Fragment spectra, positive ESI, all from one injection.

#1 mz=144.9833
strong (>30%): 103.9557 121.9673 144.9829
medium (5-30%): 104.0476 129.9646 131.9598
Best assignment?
Likely inorganic or metal-containing ion. Estimated probability 0.80. Eluted at 9.0 min.

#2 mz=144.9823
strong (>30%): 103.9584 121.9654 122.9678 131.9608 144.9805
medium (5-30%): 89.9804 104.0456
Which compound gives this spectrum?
Likely inorganic or metal-containing ion. Estimated probability 0.80. Eluted at 9.0 min.

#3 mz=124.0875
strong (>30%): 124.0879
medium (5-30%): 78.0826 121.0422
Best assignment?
Tentative composition C6H10N3+. This scan alone may not settle the call. Eluted at 9.1 min.

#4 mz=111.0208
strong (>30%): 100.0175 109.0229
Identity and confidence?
Tentative composition C2H8O3P+. This scan alone may not settle the call. Eluted at 9.2 min.

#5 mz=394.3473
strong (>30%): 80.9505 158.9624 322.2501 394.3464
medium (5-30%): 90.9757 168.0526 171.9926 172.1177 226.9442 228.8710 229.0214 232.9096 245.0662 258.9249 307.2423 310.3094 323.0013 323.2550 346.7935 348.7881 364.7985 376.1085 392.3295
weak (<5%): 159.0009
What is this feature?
Ion formula C28H44N+; adduct and structure open. This scan alone may not settle the call. Some main peaks are unassigned, so the spectrum may be mixed. Eluted at 9.4 min.

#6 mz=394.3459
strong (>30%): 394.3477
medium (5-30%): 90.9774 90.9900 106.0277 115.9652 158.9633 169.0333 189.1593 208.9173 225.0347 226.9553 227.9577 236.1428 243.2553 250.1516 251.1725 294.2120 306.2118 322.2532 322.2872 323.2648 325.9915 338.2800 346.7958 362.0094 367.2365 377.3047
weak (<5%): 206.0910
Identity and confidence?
Ion formula C28H44N+; adduct and structure open. This scan alone may not settle the call. Eluted at 9.4 min.

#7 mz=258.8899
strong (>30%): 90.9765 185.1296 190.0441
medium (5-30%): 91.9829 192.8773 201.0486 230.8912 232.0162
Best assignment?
Likely inorganic or metal-containing ion. This scan alone may not settle the call. Estimated probability 0.78. Eluted at 9.4 min.

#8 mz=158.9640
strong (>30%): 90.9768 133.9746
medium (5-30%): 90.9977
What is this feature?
Likely inorganic or metal-containing ion. This scan alone may not settle the call. Estimated probability 0.77. Eluted at 9.5 min.

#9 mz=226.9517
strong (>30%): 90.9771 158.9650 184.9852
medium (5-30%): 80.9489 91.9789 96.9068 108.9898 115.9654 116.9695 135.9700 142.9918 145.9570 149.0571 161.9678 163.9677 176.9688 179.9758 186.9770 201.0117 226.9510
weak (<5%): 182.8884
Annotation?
Likely inorganic or metal-containing ion. This scan alone may not settle the call. Estimated probability 0.78. Eluted at 9.5 min.

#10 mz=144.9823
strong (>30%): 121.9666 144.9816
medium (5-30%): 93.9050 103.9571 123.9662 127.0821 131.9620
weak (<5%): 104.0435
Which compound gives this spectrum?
Likely iron adduct ion: FeC3H7NO2+. Estimated probability 0.95. Eluted at 9.6 min.

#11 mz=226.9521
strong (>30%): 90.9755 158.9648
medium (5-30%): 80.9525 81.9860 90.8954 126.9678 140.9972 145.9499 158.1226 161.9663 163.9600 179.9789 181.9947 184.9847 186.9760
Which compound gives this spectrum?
Likely inorganic or metal-containing ion. Estimated probability 0.80. Eluted at 9.6 min.

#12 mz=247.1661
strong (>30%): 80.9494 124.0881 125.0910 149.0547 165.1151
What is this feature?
Tentative composition C12H19N6+. This scan alone may not settle the call. Some main peaks are unassigned, so the spectrum may be mixed. Eluted at 9.6 min.

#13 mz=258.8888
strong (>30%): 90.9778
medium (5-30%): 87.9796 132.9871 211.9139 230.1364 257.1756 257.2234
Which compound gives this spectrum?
Likely inorganic or metal-containing ion. This scan alone may not settle the call. Estimated probability 0.78. Eluted at 9.6 min.

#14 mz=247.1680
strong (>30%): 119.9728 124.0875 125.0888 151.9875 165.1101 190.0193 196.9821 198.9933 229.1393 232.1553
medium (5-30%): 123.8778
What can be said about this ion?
Tentative composition C12H19N6+. This scan alone may not settle the call. Some main peaks are unassigned, so the spectrum may be mixed. Eluted at 9.6 min.

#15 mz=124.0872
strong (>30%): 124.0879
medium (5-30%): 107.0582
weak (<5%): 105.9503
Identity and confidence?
Ion formula C6H10N3+; adduct and structure open. This scan alone may not settle the call. Eluted at 9.7 min.

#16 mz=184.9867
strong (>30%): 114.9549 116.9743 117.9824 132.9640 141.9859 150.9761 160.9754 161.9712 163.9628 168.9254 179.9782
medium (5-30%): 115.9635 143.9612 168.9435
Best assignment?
Likely inorganic or metal-containing ion. This scan alone may not settle the call. Estimated probability 0.76. Eluted at 9.7 min.

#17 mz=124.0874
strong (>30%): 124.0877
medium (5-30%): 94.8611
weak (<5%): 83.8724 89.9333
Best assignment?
Tentative composition C6H10N3+. Eluted at 9.7 min.

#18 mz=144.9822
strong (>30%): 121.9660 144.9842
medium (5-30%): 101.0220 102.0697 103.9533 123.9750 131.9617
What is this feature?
Likely iron adduct ion: FeC3H7NO2+. Estimated probability 0.95. Eluted at 9.7 min.

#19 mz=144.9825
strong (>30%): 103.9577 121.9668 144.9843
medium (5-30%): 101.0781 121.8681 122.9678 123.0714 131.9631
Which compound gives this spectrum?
Likely inorganic or metal-containing ion. Estimated probability 0.80. Eluted at 9.7 min.

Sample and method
Organism: Homo sapiens
MS platform: maXis
Time: week 0.5
Treatment: personal products before study
Clinical group: healthy
Material: skin swab, Armpit
Method: C18 positive ESI, maXis Q-TOF
Data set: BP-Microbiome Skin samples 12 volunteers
